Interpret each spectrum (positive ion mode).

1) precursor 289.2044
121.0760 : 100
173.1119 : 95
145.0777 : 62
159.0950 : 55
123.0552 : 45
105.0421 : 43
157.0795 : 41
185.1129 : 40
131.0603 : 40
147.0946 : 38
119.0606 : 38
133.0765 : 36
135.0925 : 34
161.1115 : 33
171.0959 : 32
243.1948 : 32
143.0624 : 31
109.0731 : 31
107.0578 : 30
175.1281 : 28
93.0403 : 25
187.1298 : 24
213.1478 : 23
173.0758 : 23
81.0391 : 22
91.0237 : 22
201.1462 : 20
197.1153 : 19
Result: Fragments with one fitting formula: 119.0606 C7H7N2+. Formula: undetermined. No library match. Elutes at 4.6 min.

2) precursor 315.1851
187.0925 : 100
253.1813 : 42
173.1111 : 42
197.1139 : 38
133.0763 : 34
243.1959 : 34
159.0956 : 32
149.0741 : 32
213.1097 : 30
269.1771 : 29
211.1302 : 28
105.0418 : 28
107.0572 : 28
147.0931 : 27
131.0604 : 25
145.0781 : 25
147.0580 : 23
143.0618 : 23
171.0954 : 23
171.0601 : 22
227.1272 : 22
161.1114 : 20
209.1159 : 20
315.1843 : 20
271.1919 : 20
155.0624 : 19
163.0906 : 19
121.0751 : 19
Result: Fragments with one fitting formula: 131.0604 C8H7N2+. Formula: undetermined. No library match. Elutes at 4.7 min.

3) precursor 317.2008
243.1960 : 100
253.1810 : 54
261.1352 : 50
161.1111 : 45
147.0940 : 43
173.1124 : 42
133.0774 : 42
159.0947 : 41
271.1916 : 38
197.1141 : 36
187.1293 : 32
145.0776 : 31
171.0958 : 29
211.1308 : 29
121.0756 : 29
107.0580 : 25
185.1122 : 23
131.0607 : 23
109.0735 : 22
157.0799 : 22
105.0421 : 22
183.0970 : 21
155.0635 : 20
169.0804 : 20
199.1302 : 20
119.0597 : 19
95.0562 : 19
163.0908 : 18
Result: Fragments with one fitting formula: 131.0607 C8H7N2+, 121.0756 C7H9N2+. Formula: undetermined. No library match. Elutes at 4.7 min.

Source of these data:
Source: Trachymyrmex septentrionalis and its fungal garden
Acquired on: impact HD
Extract: dichloromethane:methanol 2:1
Latitude and longitude as deposited: 34.61 N, 78.62 W
Material: fungus garden
Project: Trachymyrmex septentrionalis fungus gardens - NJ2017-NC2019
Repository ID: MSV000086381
